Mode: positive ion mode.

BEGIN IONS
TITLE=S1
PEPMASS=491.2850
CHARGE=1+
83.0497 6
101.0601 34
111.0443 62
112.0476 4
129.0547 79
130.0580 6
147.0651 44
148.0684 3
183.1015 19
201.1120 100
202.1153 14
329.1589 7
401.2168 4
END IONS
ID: Likely O=C(CCCCC(=O)OCCCCOC(=O)CCCCC(=O)OCCCCO)OCCCCO (C24H42O10, [M+H]+). (p = 0.72). It comes off at 245 s.
Annotated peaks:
- 401.2168 = C20H33O8+ from *C(=O)CCCCC(=O)OCCCCOC(=O)CCCCC(=O)OCCCCO
- 329.1589 = C16H25O7+
- 201.1120 = C10H17O4+ from *C(=O)CCCCC(=O)OCCCCO
- 183.1015 = C10H15O3+
- 147.0651 = C6H11O4+
- 129.0547 = C6H9O3+
- 111.0443 = C6H7O2+
- 101.0601 = C5H9O2+
- 83.0497 = C5H7O+
Ranked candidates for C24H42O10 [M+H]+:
- O=C(CCCCC(=O)OCCCCOC(=O)CCCCC(=O)OCCCCO)OCCCCO, p=0.72
- none of these, p=0.28

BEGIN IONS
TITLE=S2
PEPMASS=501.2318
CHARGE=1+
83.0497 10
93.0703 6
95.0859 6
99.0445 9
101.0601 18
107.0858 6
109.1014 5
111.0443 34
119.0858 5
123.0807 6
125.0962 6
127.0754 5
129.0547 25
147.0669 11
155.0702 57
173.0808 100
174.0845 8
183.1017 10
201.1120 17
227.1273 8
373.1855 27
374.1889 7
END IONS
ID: Ion formula probably C24H37O11+. (p = 0.79). It comes off at 246 s.
Annotated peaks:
- 373.1855 = C18H29O8+
- 227.1273 = C12H19O4+
- 201.1120 = C10H17O4+
- 183.1017 = C10H15O3+
- 173.0808 = C8H13O4+
- 155.0702 = C8H11O3+
- 129.0547 = C6H9O3+
- 127.0754 = C7H11O2+
- 119.0858 = C9H11+
- 111.0443 = C6H7O2+
- 109.1014 = C8H13+
- 107.0858 = C8H11+
- 101.0601 = C5H9O2+
- 99.0445 = C5H7O2+
- 95.0859 = C7H11+
- 93.0703 = C7H9+
- 83.0497 = C5H7O+

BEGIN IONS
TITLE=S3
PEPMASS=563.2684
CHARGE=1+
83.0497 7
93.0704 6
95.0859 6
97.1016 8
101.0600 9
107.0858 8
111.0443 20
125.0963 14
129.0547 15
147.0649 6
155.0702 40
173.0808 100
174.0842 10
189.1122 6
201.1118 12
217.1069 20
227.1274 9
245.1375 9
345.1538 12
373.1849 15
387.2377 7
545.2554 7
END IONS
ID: C26H43O13+; most likely C26H42O13 as [M+H]+. No structure assigned. (p = 0.79). It comes off at 247 s.
Annotated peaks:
- 387.2377 = C20H35O7+
- 373.1849 = C18H29O8+
- 345.1538 = C16H25O8+
- 245.1375 = C12H21O5+
- 227.1274 = C12H19O4+
- 217.1069 = C10H17O5+
- 201.1118 = C10H17O4+
- 189.1122 = C9H17O4+
- 173.0808 = C8H13O4+
- 155.0702 = C8H11O3+
- 147.0649 = C6H11O4+
- 129.0547 = C6H9O3+
- 111.0443 = C6H7O2+
- 107.0858 = C8H11+
- 101.0600 = C5H9O2+
- 97.1016 = C7H13+
- 95.0859 = C7H11+
- 93.0704 = C7H9+
- 83.0497 = C5H7O+

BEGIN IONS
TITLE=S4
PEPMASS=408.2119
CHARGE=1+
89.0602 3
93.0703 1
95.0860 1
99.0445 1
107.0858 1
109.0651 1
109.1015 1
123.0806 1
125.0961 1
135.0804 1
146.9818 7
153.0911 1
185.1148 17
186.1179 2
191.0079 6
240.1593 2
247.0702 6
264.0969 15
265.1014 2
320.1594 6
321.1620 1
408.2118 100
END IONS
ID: Tentative formulas, best first: C16H36NNaO7P+, score 0.72. Top candidate: [M+Na]+ of C16H36NO7P. If C16H36NNaO7P+: assigned ions: 320.1594 C12H28NNaO5P+, 264.0969 C8H20NNaO5P+, 247.0702 C8H17NaO5P+, 240.1593 C13H22NO3+, 191.0079 C4H9NaO5P+, 185.1148 C8H18NaO3+, 153.0911 C9H13O2+, 146.9818 C2H5NaO4P+, 109.1015 C8H13+, 109.0651 C7H9O+, 107.0858 C8H11+, 99.0445 C5H7O2+, 95.0860 C7H11+, 93.0703 C7H9+, 89.0602 C4H9O2+. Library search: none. It comes off at 248 s.

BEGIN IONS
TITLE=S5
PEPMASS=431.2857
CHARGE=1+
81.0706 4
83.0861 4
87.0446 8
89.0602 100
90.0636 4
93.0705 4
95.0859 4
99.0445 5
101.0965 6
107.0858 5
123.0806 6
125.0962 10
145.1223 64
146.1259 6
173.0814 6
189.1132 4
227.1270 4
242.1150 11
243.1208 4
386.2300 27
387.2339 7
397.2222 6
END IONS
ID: Mass differences fit C2H7N to 386.2300. By mass alone: 101.0965 C6H13O+, 89.0602 C4H9O2+, 87.0446 C4H7O2+. Tentative formulas, best first: C20H39N4O6+, score 0.12. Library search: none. It comes off at 248 s.

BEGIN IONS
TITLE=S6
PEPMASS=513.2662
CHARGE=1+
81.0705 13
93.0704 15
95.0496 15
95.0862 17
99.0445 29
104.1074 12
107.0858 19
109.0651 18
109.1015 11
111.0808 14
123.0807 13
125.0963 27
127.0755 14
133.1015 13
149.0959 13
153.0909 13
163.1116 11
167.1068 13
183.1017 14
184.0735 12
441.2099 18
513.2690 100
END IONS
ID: By mass alone: 133.1015 C10H13+, 111.0808 C7H11O+, 109.1015 C8H13+, 109.0651 C7H9O+, 107.0858 C8H11+, 104.1074 C5H14NO+, 99.0445 C5H7O2+, 95.0862 C7H11+, 95.0496 C6H7O+, 93.0704 C7H9+, 81.0705 C6H9+. No formula scored well. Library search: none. It comes off at 249 s.

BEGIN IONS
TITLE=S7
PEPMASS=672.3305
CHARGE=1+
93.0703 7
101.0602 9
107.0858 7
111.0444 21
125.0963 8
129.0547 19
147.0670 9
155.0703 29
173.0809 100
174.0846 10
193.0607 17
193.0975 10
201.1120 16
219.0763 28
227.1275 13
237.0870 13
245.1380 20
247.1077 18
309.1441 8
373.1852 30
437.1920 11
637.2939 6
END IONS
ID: By mass alone: 111.0444 C6H7O2+, 107.0858 C8H11+, 101.0602 C5H9O2+, 93.0703 C7H9+. No formula scored well. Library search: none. It comes off at 258 s.

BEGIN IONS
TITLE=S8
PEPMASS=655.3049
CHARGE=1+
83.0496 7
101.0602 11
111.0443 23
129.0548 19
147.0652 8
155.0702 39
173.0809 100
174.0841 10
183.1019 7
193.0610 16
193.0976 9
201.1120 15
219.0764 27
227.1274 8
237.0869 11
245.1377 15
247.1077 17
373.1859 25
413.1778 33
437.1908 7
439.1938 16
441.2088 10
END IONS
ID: By mass alone: 129.0548 C6H9O3+, 111.0443 C6H7O2+, 101.0602 C5H9O2+, 83.0496 C5H7O+. Tentative formulas, best first: C31H47N2O13+, score 0.21. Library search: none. It comes off at 259 s.

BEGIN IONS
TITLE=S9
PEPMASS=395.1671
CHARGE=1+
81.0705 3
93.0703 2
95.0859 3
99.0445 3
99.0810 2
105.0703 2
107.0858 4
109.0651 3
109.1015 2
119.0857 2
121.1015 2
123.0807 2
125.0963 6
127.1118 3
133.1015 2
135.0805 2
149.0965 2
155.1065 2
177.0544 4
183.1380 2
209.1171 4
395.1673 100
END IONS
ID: C18H28NaO8+; most likely C18H28O8 as [M+Na]+. No structure assigned. This ion alone may not settle the call. (p = 0.89). It comes off at 261 s.
Annotated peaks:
- 395.1673 = precursor
- 209.1171 = C12H17O3+
- 183.1380 = C11H19O2+
- 177.0544 = C10H9O3+
- 155.1065 = C9H15O2+
- 149.0965 = C10H13O+
- 133.1015 = C10H13+
- 127.1118 = C8H15O+
- 121.1015 = C9H13+
- 119.0857 = C9H11+
- 109.1015 = C8H13+
- 109.0651 = C7H9O+
- 107.0858 = C8H11+
- 105.0703 = C8H9+
- 99.0810 = C6H11O+
- 99.0445 = C5H7O2+
- 95.0859 = C7H11+
- 93.0703 = C7H9+
- 81.0705 = C6H9+

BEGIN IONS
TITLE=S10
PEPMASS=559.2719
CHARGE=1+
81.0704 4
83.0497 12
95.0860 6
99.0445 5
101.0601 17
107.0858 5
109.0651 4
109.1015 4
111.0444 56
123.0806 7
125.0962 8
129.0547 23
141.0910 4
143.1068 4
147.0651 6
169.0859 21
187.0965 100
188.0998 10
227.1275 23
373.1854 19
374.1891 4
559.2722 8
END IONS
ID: By mass alone: 111.0444 C6H7O2+, 101.0601 C5H9O2+, 95.0860 C7H11+, 83.0497 C5H7O+. Tentative formulas, best first: C27H43O12+, score 0.17. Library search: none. It comes off at 261 s.

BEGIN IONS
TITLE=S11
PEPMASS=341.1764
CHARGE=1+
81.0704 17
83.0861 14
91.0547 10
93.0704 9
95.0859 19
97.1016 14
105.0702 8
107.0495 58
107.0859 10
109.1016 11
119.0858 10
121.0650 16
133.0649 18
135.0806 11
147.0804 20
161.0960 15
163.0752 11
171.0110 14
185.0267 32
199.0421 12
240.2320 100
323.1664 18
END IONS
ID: Mass differences fit H2O to 323.1664. By mass alone: 121.0650 C8H9O+, 119.0858 C9H11+, 109.1016 C8H13+, 107.0859 C8H11+, 107.0495 C7H7O+, 105.0702 C8H9+, 97.1016 C7H13+, 95.0859 C7H11+, 93.0704 C7H9+, 91.0547 C7H7+, 83.0861 C6H11+, 81.0704 C6H9+. No formula scored well. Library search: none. It comes off at 263 s.

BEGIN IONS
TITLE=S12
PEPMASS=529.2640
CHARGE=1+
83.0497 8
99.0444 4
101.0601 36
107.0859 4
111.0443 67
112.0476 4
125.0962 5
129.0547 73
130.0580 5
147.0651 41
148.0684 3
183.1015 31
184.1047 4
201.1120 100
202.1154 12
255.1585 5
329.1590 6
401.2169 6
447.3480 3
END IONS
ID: Ion formula probably C26H41O11+. This ion alone may not settle the call. (p = 0.85). It comes off at 264 s.
Annotated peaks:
- 401.2169 = C20H33O8+
- 329.1590 = C16H25O7+
- 255.1585 = C14H23O4+
- 201.1120 = C10H17O4+
- 183.1015 = C10H15O3+
- 147.0651 = C6H11O4+
- 129.0547 = C6H9O3+
- 111.0443 = C6H7O2+
- 101.0601 = C5H9O2+
- 83.0497 = C5H7O+

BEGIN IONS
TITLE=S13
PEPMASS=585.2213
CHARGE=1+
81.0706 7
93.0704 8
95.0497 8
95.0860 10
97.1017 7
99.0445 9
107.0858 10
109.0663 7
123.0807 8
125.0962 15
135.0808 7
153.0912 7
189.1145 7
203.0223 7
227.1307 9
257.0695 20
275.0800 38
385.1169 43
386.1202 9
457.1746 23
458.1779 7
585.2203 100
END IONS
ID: By mass alone: 107.0858 C8H11+, 99.0445 C5H7O2+, 97.1017 C7H13+, 95.0860 C7H11+, 95.0497 C6H7O+, 93.0704 C7H9+, 81.0706 C6H9+. No formula scored well. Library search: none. It comes off at 265 s.

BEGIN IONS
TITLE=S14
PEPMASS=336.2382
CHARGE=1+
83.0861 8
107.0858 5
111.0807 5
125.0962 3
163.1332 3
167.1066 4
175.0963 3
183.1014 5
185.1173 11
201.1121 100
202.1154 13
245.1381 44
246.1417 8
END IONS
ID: C16H34NO6+; most likely C16H30O6 as [M+NH4]+. No structure assigned. Much of the strong signal is not assigned to this ion. It comes off at 266 s.

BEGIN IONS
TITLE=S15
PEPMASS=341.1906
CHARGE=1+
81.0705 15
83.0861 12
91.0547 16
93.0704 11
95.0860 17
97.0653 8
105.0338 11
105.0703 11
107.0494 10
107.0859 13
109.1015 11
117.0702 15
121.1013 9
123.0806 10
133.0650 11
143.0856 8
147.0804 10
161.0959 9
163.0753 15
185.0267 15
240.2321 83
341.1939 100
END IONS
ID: By mass alone: 143.0856 C11H11+, 121.1013 C9H13+, 117.0702 C9H9+, 109.1015 C8H13+, 107.0859 C8H11+, 107.0494 C7H7O+, 105.0703 C8H9+, 97.0653 C6H9O+, 95.0860 C7H11+, 93.0704 C7H9+, 91.0547 C7H7+, 83.0861 C6H11+, 81.0705 C6H9+. No formula scored well. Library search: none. It comes off at 267 s.

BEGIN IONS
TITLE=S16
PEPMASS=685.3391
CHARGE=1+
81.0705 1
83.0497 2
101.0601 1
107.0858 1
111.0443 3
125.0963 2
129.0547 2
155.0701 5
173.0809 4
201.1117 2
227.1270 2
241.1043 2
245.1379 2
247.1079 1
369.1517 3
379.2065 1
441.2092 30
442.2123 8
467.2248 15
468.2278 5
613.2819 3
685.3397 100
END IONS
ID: C32H54NaO14+; most likely C32H54O14 as [M+Na]+. No structure assigned. This ion alone may not settle the call. (p = 0.89). It comes off at 274 s.
Annotated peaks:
- 685.3397 = precursor
- 613.2819 = C28H46NaO13+
- 467.2248 = C22H36NaO9+
- 441.2092 = C20H34NaO9+
- 369.1517 = C16H26NaO8+
- 245.1379 = C12H21O5+
- 241.1043 = C10H18NaO5+
- 227.1270 = C12H19O4+
- 201.1117 = C10H17O4+
- 173.0809 = C8H13O4+
- 155.0701 = C8H11O3+
- 129.0547 = C6H9O3+
- 111.0443 = C6H7O2+
- 107.0858 = C8H11+
- 101.0601 = C5H9O2+
- 83.0497 = C5H7O+

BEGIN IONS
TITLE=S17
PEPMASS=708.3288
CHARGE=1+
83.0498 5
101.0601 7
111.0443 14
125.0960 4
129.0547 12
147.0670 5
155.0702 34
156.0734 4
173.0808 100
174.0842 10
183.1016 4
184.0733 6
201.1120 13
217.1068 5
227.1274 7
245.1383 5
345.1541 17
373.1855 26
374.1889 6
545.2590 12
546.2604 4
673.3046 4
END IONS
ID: By mass alone: 111.0443 C6H7O2+, 101.0601 C5H9O2+. No formula scored well. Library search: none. It comes off at 274 s.

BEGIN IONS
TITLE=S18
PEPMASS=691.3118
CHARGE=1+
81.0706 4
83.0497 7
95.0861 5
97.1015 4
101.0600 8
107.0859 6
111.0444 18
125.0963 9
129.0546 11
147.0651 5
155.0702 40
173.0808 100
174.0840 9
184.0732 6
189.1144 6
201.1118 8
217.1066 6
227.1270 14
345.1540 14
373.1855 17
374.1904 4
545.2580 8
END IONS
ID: Ion formula probably C32H51O16+. (p = 0.67). It comes off at 274 s.
Annotated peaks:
- 545.2580 = C26H41O12+
- 373.1855 = C18H29O8+
- 345.1540 = C16H25O8+
- 227.1270 = C12H19O4+
- 217.1066 = C10H17O5+
- 201.1118 = C10H17O4+
- 173.0808 = C8H13O4+
- 155.0702 = C8H11O3+
- 147.0651 = C6H11O4+
- 129.0546 = C6H9O3+
- 111.0444 = C6H7O2+
- 107.0859 = C8H11+
- 101.0600 = C5H9O2+
- 97.1015 = C7H13+
- 95.0861 = C7H11+
- 83.0497 = C5H7O+

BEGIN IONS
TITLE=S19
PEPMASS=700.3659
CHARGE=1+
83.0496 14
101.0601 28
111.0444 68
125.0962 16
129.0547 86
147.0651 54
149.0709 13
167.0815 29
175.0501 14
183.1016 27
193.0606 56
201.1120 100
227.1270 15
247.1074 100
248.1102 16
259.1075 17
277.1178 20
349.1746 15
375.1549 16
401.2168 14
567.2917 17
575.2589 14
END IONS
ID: By mass alone: 111.0444 C6H7O2+, 101.0601 C5H9O2+, 83.0496 C5H7O+. No formula scored well. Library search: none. It comes off at 276 s.

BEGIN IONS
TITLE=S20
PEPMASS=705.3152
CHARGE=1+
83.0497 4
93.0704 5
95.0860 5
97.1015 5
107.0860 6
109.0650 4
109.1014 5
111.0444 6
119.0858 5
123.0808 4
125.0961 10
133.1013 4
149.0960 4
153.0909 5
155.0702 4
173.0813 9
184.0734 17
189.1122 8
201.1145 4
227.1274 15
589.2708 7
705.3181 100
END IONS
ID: By mass alone: 133.1013 C10H13+, 119.0858 C9H11+, 111.0444 C6H7O2+, 109.1014 C8H13+, 109.0650 C7H9O+, 107.0860 C8H11+, 97.1015 C7H13+, 95.0860 C7H11+, 93.0704 C7H9+, 83.0497 C5H7O+. No formula scored well. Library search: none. It comes off at 277 s.

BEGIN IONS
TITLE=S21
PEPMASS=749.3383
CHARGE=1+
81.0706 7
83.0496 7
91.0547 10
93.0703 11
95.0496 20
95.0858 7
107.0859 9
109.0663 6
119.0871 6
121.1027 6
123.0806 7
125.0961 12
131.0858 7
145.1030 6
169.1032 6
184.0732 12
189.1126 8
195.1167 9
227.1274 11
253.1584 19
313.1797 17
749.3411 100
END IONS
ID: By mass alone: 131.0858 C10H11+, 107.0859 C8H11+, 95.0858 C7H11+, 95.0496 C6H7O+, 93.0703 C7H9+, 91.0547 C7H7+, 83.0496 C5H7O+, 81.0706 C6H9+. No formula scored well. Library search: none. It comes off at 278 s.

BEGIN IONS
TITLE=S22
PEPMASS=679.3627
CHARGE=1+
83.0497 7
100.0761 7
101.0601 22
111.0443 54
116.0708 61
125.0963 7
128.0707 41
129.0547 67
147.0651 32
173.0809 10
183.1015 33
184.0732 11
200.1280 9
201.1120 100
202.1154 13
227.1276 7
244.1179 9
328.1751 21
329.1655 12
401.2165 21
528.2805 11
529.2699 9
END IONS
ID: By mass alone: 116.0708 C5H10NO2+, 111.0443 C6H7O2+, 101.0601 C5H9O2+, 100.0761 C5H10NO+, 83.0497 C5H7O+. Tentative formulas, best first: C31H55N2O14+, score 0.16. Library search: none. It comes off at 283 s.

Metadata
Listed for the study as a whole: Homo sapiens, environmental samples
Instrument: Orbitrap (Q-Exactive)
Preparation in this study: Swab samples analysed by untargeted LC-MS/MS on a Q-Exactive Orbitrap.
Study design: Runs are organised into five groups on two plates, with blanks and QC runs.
Material: swab
